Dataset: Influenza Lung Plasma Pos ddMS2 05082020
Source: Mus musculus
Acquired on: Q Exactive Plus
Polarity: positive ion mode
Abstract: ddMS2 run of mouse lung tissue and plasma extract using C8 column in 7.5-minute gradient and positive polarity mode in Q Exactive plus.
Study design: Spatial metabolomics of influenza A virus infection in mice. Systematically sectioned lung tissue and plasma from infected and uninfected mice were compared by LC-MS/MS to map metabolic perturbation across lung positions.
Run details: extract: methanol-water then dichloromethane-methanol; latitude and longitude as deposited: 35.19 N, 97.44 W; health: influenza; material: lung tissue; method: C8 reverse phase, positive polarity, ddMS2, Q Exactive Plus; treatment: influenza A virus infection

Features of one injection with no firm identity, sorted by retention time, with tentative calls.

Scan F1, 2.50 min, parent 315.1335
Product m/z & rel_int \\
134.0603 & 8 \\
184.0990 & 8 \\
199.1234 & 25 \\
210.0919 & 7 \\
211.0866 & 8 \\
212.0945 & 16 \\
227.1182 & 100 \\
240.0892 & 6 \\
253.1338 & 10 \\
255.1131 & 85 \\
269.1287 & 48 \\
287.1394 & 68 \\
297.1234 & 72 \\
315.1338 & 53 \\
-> Tentatively C=CC1=C(C)C(=O)NC1=Cc1[nH]c(C=O)c(CCC(=O)O)c1C or a related isomer (C17H18N2O4, [M+H]+). Class: Tetrapyrroles and derivatives.
Ranked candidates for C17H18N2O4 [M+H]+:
0.41 C=CC1=C(C)C(=O)NC1=Cc1[nH]c(C=O)c(CCC(=O)O)c1C
0.23 C=CC1=C(C)C(=Cc2[nH]c(C=O)c(CCC(=O)O)c2C)NC1=O
0.36 not listed
Annotated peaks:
m/z 134.0603 C8H8NO+
m/z 199.1234 C13H15N2+
m/z 210.0919 C14H12NO+
m/z 211.0866 C13H11N2O+
m/z 212.0945 C13H12N2O+•
m/z 227.1182 C14H15N2O+ (C3H4O3 lost)
m/z 253.1338 C16H17N2O+ (CH2O3 lost)
m/z 255.1131 C15H15N2O2+ (C2H4O2 lost)
m/z 269.1287 C16H17N2O2+ (CH2O2 lost)
m/z 287.1394 C16H19N2O3+ (CO lost)
m/z 297.1234 C17H17N2O3+ (H2O lost)
m/z 315.1338 precursor

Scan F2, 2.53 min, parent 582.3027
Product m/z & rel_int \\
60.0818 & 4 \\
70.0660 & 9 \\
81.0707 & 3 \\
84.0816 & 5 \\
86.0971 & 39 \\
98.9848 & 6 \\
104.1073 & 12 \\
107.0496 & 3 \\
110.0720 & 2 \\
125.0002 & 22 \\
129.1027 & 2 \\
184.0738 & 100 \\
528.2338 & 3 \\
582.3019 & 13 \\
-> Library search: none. Ranked ion formulas (unconfirmed): C31H45NNaO8+ 0.35. Fragments with one fitting formula: 104.1073 C5H14NO+, 86.0971 C5H12N+, 70.0660 C4H8N+.

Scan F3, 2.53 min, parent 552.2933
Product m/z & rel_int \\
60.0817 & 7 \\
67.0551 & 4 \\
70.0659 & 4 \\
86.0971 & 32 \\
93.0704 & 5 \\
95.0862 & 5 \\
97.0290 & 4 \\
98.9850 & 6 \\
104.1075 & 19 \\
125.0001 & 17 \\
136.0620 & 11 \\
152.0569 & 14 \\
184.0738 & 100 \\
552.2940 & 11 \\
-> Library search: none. No formula scored well. Fragments with one fitting formula: 104.1075 C5H14NO+, 93.0704 C7H9+, 86.0971 C5H12N+, 60.0817 C3H10N+. Commonly read as 104.1075 (choline), though other structures fit.

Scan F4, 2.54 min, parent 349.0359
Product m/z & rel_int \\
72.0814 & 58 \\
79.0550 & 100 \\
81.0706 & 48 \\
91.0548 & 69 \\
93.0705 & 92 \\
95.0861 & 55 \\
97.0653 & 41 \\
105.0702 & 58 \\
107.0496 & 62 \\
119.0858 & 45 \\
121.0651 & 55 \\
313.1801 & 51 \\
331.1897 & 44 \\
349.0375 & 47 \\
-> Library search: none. No formula scored well. Fragments with one fitting formula: 119.0858 C9H11+, 107.0496 C7H7O+, 105.0702 C8H9+, 97.0653 C6H9O+, 95.0861 C7H11+, 93.0705 C7H9+, 91.0548 C7H7+, 81.0706 C6H9+, 79.0550 C6H7+, 72.0814 C4H10N+. Commonly read as 91.0548 (benzyl or tropylium), though other structures fit.

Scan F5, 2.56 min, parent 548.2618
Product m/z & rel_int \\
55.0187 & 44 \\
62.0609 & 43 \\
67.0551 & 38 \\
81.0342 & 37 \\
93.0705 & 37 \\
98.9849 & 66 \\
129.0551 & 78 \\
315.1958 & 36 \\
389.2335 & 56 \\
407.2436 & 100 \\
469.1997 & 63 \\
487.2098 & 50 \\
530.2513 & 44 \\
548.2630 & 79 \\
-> Best ion formula, uncertain: C25H43NO10P+.
Annotated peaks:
m/z 55.0187 C3H3O+
m/z 62.0609 C2H8NO+
m/z 67.0551 C5H7+
m/z 81.0342 C5H5O+
m/z 93.0705 C7H9+
m/z 98.9849 H4O4P+
m/z 129.0551 C6H9O3+
m/z 407.2436 C23H35O6+
m/z 469.1997 C23H34O8P+ (C2H9NO2 lost)
m/z 487.2098 C23H36O9P+ (C2H7NO lost)
m/z 530.2513 C25H41NO9P+ (H2O lost)
m/z 548.2630 precursor

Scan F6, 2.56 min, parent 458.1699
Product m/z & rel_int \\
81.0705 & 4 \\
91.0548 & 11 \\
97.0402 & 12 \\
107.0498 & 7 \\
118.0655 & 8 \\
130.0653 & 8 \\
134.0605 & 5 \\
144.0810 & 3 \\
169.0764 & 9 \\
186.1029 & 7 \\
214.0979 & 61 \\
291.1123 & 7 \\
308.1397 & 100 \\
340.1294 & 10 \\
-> Best ion formula, uncertain: C26H24N3O5+.
Annotated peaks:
m/z 91.0548 C7H7+
m/z 97.0402 C4H5N2O+
m/z 107.0498 C7H7O+
m/z 118.0655 C8H8N+
m/z 130.0653 C9H8N+
m/z 134.0605 C8H8NO+
m/z 169.0764 C11H9N2+
m/z 186.1029 C11H12N3+
m/z 214.0979 C12H12N3O+
m/z 308.1397 C18H18N3O2+
m/z 340.1294 C18H18N3O4+

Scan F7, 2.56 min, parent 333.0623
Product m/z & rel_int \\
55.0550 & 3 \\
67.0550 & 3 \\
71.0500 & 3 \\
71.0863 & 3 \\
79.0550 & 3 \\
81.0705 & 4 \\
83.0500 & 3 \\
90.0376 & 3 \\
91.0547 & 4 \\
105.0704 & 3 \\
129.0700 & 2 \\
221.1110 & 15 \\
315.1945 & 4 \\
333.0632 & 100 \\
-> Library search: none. No formula scored well. Fragments with one fitting formula: 129.0700 C10H9+, 105.0704 C8H9+, 91.0547 C7H7+, 83.0500 C5H7O+, 81.0705 C6H9+, 79.0550 C6H7+, 71.0863 C5H11+, 71.0500 C4H7O+, 67.0550 C5H7+, 55.0550 C4H7+. Commonly read as 91.0547 (benzyl or tropylium), though other structures fit.

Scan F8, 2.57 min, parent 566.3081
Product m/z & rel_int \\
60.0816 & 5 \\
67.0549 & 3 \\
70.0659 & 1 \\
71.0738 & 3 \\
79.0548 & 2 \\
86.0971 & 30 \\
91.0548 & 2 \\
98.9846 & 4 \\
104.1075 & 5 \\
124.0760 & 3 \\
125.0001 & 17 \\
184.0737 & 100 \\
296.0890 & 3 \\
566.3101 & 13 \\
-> Best ion formula, uncertain: C24H50NNaO10P+. This ion alone may not settle the call.
Annotated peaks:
m/z 60.0816 C3H10N+
m/z 86.0971 C5H12N+
m/z 104.1075 C5H14NO+
m/z 566.3101 precursor

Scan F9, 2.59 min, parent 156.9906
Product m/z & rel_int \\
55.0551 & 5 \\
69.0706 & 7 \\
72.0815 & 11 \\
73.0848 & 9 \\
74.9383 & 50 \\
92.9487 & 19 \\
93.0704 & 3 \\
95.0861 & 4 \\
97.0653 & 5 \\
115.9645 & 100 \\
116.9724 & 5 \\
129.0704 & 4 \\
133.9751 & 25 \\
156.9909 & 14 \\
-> Reads as inorganic or metal-containing ion.

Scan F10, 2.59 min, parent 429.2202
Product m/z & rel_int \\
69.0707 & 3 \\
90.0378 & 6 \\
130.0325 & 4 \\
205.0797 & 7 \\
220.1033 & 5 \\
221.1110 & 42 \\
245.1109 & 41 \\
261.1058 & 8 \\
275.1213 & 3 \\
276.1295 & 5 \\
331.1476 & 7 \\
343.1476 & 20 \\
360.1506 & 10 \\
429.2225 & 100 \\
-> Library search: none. Ranked ion formulas (unconfirmed): C24H33N2O3S+ 0.68. The first would be C24H32N2O3S as [M+H]+. Assuming C24H33N2O3S+: fragments: 343.1476 C19H23N2O2S+, 331.1476 C18H23N2O2S+, 275.1213 C15H19N2OS+, 261.1058 C14H17N2OS+, 245.1109 C14H17N2S+, 221.1110 C12H17N2S+, 205.0797 C11H13N2S+, 130.0325 C5H8NOS+, 90.0378 C3H8NS+, 69.0707 C5H9+.

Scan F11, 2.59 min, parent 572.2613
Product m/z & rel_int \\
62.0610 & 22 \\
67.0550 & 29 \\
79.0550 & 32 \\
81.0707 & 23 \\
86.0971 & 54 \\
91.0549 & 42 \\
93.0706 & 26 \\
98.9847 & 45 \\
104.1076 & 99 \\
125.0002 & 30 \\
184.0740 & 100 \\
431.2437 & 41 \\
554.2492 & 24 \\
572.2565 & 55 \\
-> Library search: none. Ranked ion formulas (unconfirmed): C27H43NO10P+ 0.74; C32H39NNaO7+ 0.12. Assuming C27H43NO10P+: fragment formulas: 184.0740 C5H15NO4P+, 125.0002 C2H6O4P+, 104.1076 C5H14NO+, 98.9847 H4O4P+, 93.0706 C7H9+, 91.0549 C7H7+, 86.0971 C5H12N+, 81.0707 C6H9+, 79.0550 C6H7+, 67.0550 C5H7+, 62.0610 C2H8NO+. Losses from the precursor: C2H8NO4P to 431.2437.

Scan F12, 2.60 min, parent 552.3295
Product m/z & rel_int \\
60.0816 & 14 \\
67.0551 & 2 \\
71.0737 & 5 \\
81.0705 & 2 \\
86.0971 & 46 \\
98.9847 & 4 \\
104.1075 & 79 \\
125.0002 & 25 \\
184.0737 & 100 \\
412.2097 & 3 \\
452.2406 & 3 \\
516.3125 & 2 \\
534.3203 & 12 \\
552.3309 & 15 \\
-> Tentatively the lipid LPC 18:2;O2 (C26H50NO9P, [M+H]+).
Annotated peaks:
m/z 60.0816 C3H10N+
m/z 86.0971 C5H12N+
m/z 104.1075 C5H14NO+
m/z 125.0002 C2H6O4P+
m/z 184.0737 C5H15NO4P+
m/z 534.3203 C26H49NO8P+ (H2O lost)
m/z 552.3309 precursor

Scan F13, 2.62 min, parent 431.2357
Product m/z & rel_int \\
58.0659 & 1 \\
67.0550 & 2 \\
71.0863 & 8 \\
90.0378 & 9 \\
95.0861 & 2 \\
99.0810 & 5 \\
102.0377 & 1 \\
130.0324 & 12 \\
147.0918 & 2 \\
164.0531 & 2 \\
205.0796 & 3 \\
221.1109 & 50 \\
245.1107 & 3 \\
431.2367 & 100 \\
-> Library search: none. Ranked ion formulas (unconfirmed): C24H35N2O3S+ 0.83. The first would be C24H34N2O3S as [M+H]+. Assuming C24H35N2O3S+: fragments: 245.1107 C14H17N2S+, 221.1109 C12H17N2S+, 205.0796 C11H13N2S+, 147.0918 C9H11N2+, 130.0324 C5H8NOS+, 99.0810 C6H11O+, 95.0861 C7H11+, 90.0378 C3H8NS+, 71.0863 C5H11+.

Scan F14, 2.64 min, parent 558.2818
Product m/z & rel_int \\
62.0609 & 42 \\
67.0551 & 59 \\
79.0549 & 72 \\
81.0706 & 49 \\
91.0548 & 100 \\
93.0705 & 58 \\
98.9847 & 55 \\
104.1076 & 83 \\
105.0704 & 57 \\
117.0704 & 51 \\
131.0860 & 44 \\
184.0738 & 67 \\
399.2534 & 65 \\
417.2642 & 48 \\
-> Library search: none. Ranked ion formulas (unconfirmed): C27H45NO9P+ 0.79. The first would be C27H44NO9P as [M+H]+. Assuming C27H45NO9P+: assigned ions: 184.0738 C5H15NO4P+, 131.0860 C10H11+, 117.0704 C9H9+, 105.0704 C8H9+, 104.1076 C5H14NO+, 98.9847 H4O4P+, 93.0705 C7H9+, 91.0548 C7H7+, 81.0706 C6H9+, 79.0549 C6H7+, 67.0551 C5H7+, 62.0609 C2H8NO+. Losses from the precursor: C2H8NO4P to 417.2642.

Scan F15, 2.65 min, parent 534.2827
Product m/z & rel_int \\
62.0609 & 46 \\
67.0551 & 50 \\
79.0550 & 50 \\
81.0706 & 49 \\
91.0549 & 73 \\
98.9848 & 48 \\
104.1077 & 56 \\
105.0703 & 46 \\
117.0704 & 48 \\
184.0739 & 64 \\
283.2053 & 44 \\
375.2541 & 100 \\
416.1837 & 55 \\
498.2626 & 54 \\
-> Best ion formula, uncertain: C25H45NO9P+.
Annotated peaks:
m/z 62.0609 C2H8NO+
m/z 67.0551 C5H7+
m/z 79.0550 C6H7+
m/z 81.0706 C6H9+
m/z 91.0549 C7H7+
m/z 98.9848 H4O4P+
m/z 104.1077 C5H14NO+
m/z 105.0703 C8H9+
m/z 117.0704 C9H9+
m/z 184.0739 C5H15NO4P+
m/z 283.2053 C13H32O4P+
m/z 375.2541 C23H35O4+
m/z 416.1837 C19H31NO7P+
m/z 498.2626 C25H41NO7P+ (2 H2O lost)

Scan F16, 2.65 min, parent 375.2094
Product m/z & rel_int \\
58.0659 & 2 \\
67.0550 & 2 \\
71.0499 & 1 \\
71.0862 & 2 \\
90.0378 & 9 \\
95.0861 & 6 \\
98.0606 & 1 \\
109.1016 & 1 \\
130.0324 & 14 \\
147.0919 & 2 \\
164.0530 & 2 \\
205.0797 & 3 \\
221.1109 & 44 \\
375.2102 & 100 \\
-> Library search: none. Ranked ion formulas (unconfirmed): C21H31N2O2S+ 0.84. The first would be C21H30N2O2S as [M+H]+. Assuming C21H31N2O2S+: fragments: 221.1109 C12H17N2S+, 205.0797 C11H13N2S+, 147.0919 C9H11N2+, 130.0324 C5H8NOS+, 95.0861 C7H11+, 90.0378 C3H8NS+, 71.0862 C5H11+, 67.0550 C5H7+, 58.0659 C3H8N+.

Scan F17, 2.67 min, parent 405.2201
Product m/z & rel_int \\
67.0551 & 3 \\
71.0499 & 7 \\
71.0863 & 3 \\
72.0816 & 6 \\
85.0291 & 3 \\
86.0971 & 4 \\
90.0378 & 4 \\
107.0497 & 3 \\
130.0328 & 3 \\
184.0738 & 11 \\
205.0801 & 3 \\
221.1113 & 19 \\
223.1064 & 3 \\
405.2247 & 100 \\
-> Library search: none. No formula scored well. Fragments with one fitting formula: 107.0497 C7H7O+, 86.0971 C5H12N+, 85.0291 C4H5O2+, 72.0816 C4H10N+, 71.0863 C5H11+, 71.0499 C4H7O+, 67.0551 C5H7+.

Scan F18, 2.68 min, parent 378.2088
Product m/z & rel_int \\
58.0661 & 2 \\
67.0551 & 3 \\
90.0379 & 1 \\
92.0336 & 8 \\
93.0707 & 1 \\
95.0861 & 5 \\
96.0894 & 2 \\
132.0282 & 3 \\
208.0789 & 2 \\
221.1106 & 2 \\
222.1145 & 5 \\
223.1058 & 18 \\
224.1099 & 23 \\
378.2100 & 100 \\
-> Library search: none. No formula scored well. Fragments with one fitting formula: 95.0861 C7H11+, 93.0707 C7H9+, 67.0551 C5H7+, 58.0661 C3H8N+.

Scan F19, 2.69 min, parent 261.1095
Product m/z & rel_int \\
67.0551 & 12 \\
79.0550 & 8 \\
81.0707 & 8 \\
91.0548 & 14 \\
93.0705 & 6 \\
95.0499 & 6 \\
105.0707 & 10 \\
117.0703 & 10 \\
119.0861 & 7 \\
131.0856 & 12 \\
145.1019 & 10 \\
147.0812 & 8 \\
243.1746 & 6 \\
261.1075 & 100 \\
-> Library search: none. No formula scored well. Fragments with one fitting formula: 145.1019 C11H13+, 131.0856 C10H11+, 119.0861 C9H11+, 117.0703 C9H9+, 105.0707 C8H9+, 95.0499 C6H7O+, 93.0705 C7H9+, 91.0548 C7H7+, 81.0707 C6H9+, 79.0550 C6H7+, 67.0551 C5H7+. Commonly read as 91.0548 (benzyl or tropylium), though other structures fit.

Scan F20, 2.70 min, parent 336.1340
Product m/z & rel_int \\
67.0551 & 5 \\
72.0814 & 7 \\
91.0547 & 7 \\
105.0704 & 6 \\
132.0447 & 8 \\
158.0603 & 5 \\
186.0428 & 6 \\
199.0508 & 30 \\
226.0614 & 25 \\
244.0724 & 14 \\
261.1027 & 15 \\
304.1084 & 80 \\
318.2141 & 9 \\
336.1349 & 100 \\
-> Best ion formula, uncertain: C19H18N3O3+.
Annotated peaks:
m/z 67.0551 C5H7+
m/z 72.0814 C4H10N+
m/z 91.0547 C7H7+
m/z 105.0704 C8H9+
m/z 132.0447 C8H6NO+
m/z 158.0603 C10H8NO+
m/z 199.0508 C11H7N2O2+
m/z 226.0614 C12H8N3O2+
m/z 244.0724 C12H10N3O3+ (C7H8 lost)
m/z 261.1027 C17H13N2O+ (C2H5NO2 lost)
m/z 304.1084 C18H14N3O2+ (CH4O lost)
m/z 336.1349 precursor

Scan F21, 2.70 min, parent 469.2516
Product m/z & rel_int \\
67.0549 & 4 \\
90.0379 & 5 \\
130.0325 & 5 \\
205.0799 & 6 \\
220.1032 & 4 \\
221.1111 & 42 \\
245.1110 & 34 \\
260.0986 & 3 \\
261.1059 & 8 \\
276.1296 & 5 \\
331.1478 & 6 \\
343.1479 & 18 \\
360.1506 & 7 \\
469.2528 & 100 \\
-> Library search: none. Ranked ion formulas (unconfirmed): C27H37N2O3S+ 0.67. The first would be C27H36N2O3S as [M+H]+. Assuming C27H37N2O3S+: fragments: 343.1479 C19H23N2O2S+, 331.1478 C18H23N2O2S+, 261.1059 C14H17N2OS+, 245.1110 C14H17N2S+, 221.1111 C12H17N2S+, 205.0799 C11H13N2S+, 130.0325 C5H8NOS+, 90.0379 C3H8NS+, 67.0549 C5H7+.

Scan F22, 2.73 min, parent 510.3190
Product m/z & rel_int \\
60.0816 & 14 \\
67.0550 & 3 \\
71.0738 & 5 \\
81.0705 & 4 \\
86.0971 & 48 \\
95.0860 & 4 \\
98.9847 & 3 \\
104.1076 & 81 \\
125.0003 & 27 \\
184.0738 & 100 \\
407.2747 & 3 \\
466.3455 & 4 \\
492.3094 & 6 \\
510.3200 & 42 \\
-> Tentatively the lipid LPC 16:1;O (C24H48NO8P, [M+H]+).
Annotated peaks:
m/z 60.0816 C3H10N+
m/z 81.0705 C6H9+
m/z 86.0971 C5H12N+
m/z 104.1076 C5H14NO+
m/z 125.0003 C2H6O4P+
m/z 184.0738 C5H15NO4P+
m/z 492.3094 C24H47NO7P+ (H2O lost)
m/z 510.3200 precursor

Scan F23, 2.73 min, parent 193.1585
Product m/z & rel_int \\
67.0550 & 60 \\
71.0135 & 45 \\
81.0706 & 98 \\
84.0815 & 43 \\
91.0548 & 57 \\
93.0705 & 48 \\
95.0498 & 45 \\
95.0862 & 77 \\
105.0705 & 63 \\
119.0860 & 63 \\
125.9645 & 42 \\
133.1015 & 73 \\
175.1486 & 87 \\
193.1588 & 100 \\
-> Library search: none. No formula scored well. Losses from the precursor: H2O to 175.1486. Fragments with one fitting formula: 133.1015 C10H13+, 119.0860 C9H11+, 105.0705 C8H9+, 95.0862 C7H11+, 95.0498 C6H7O+, 93.0705 C7H9+, 91.0548 C7H7+, 81.0706 C6H9+, 67.0550 C5H7+. Commonly read as 91.0548 (benzyl or tropylium), though other structures fit.

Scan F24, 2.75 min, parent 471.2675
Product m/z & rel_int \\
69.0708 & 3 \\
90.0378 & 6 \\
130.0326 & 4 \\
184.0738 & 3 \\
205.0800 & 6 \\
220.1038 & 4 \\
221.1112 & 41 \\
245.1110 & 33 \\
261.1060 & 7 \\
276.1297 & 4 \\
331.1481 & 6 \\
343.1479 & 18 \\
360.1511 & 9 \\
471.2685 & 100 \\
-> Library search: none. Ranked ion formulas (unconfirmed): C27H39N2O3S+ 0.37. Fragments with one fitting formula: 69.0708 C5H9+.

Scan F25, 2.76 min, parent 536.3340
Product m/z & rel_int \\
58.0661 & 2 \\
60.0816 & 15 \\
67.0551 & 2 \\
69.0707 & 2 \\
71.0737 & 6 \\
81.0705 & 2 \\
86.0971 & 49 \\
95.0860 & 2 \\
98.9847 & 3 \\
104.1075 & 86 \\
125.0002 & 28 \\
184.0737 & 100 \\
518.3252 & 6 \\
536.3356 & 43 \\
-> Tentatively the lipid LPC 18:2;O (C26H50NO8P, [M+H]+).
Annotated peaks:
m/z 60.0816 C3H10N+
m/z 86.0971 C5H12N+
m/z 104.1075 C5H14NO+
m/z 125.0002 C2H6O4P+
m/z 184.0737 C5H15NO4P+
m/z 518.3252 C26H49NO7P+ (H2O lost)
m/z 536.3356 precursor

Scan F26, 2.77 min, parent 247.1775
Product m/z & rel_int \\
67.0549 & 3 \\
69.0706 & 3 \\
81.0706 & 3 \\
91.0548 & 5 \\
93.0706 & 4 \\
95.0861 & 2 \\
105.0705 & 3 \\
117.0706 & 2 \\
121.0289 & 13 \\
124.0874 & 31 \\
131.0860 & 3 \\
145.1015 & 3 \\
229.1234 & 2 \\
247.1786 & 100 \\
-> Likely Dicyclohexylurea, O=C(NC1CCCCC1)NC1CCCCC1 (C13H24N2O, [M+Na]+). This ion alone may not settle the call.
Annotated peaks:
m/z 67.0549 C5H7+
m/z 69.0706 C5H9+
m/z 81.0706 C6H9+
m/z 91.0548 C7H7+
m/z 93.0706 C7H9+
m/z 95.0861 C7H11+
m/z 105.0705 C8H9+
m/z 117.0706 C9H9+
m/z 131.0860 C10H11+
m/z 145.1015 C11H13+
m/z 247.1786 precursor

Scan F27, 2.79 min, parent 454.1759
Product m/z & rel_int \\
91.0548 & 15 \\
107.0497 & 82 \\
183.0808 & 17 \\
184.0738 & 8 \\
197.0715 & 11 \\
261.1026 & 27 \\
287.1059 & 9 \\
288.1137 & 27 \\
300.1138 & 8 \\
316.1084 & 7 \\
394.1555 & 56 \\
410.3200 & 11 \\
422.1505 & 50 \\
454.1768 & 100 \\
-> Likely formula C27H23N3O4 ([M+H]+, ion C27H24N3O4+).
Ranked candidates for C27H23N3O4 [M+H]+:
0.20 COC1(Cc2ccc(O)cc2)N=C2C(Cc3ccccc3)=NC(c3ccc(O)cc3)=CN2C1=O (in silico)
0.80 not listed
Annotated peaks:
m/z 91.0548 C7H7+
m/z 107.0497 C7H7O+
m/z 183.0808 C13H11O+
m/z 184.0738 C9H12O4+•
m/z 197.0715 C12H9N2O+
m/z 261.1026 C17H13N2O+
m/z 287.1059 C18H13N3O+•
m/z 288.1137 C18H14N3O+
m/z 300.1138 C19H14N3O+
m/z 316.1084 C19H14N3O2+
m/z 394.1555 C25H20N3O2+ (C2H4O2 lost)
m/z 422.1505 C26H20N3O3+ (CH4O lost)
m/z 454.1768 precursor

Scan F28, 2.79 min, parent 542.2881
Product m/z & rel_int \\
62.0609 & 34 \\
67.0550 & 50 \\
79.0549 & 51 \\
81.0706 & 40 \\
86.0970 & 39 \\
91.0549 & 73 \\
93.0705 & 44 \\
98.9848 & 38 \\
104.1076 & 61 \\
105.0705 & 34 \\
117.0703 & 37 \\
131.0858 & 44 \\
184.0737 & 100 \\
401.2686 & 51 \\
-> Best ion formula, uncertain: C27H45NO8P+.
Annotated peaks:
m/z 62.0609 C2H8NO+
m/z 67.0550 C5H7+
m/z 79.0549 C6H7+
m/z 81.0706 C6H9+
m/z 86.0970 C5H12N+
m/z 91.0549 C7H7+
m/z 93.0705 C7H9+
m/z 98.9848 H4O4P+
m/z 104.1076 C5H14NO+
m/z 105.0705 C8H9+
m/z 117.0703 C9H9+
m/z 131.0858 C10H11+
m/z 184.0737 C5H15NO4P+

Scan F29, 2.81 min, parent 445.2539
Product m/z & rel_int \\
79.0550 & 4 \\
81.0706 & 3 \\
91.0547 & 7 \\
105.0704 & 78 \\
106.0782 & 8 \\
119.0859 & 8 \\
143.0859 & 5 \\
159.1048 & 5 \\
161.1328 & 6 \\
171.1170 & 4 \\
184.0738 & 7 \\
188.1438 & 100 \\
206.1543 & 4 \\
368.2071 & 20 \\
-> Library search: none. Ranked ion formulas (unconfirmed): C21H37N2O8+ 0.41. Fragments with one fitting formula: 161.1328 C12H17+, 143.0859 C11H11+, 119.0859 C9H11+, 105.0704 C8H9+, 91.0547 C7H7+.
